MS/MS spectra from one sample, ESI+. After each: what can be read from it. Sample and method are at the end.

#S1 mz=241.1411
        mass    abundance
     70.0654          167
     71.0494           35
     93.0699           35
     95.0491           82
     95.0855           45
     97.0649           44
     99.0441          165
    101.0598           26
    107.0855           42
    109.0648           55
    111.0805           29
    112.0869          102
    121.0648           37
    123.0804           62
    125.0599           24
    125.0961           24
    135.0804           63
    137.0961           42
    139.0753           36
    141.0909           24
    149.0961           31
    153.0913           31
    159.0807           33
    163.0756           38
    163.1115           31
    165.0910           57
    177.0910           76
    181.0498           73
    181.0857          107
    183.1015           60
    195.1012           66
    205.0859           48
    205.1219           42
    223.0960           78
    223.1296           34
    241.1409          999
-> Small ions: 71.0494 C4H7O+, 70.0654 C4H8N+. Often a marker: 70.0654 (proline immonium); isomers are possible. Retention 1.7 min.

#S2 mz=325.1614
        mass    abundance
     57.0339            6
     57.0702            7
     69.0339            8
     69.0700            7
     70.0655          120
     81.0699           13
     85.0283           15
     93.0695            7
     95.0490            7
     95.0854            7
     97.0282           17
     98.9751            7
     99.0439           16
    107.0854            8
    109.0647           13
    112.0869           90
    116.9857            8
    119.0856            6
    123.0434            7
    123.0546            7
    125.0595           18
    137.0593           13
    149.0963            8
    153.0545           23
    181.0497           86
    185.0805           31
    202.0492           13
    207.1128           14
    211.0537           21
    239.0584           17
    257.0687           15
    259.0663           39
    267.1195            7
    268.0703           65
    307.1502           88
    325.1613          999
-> Mass differences fit H2O to 307.1502. Small ions: 85.0283 C4H5O2+, 81.0699 C6H9+, 70.0655 C4H8N+. Often a marker: 70.0655 (proline immonium); isomers are possible. Retention 1.6 min.

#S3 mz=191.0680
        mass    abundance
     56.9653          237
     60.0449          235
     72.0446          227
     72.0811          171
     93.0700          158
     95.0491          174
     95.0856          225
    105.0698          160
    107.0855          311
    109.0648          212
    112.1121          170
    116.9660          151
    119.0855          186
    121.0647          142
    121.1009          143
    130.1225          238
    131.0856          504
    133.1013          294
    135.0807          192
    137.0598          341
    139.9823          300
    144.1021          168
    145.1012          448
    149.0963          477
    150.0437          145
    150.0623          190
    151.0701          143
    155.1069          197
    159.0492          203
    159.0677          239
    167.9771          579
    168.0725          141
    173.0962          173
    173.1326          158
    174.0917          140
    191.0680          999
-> Ion formula probably C9H12NaO3+. A better scan would help confirm this. Some main peaks are unassigned, so the spectrum may be mixed. Retention 1.6 min.

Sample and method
Sample origin: Homo sapiens
Instrument: Q Exactive
Study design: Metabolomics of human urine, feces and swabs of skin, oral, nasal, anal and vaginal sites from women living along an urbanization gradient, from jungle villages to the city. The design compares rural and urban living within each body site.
Extract: ethanol-water (9:1)
Material: feces
Method: C18 positive ESI, Q Exactive
Clinical group: healthy
Data set: Amerindians UrbanizationGradient
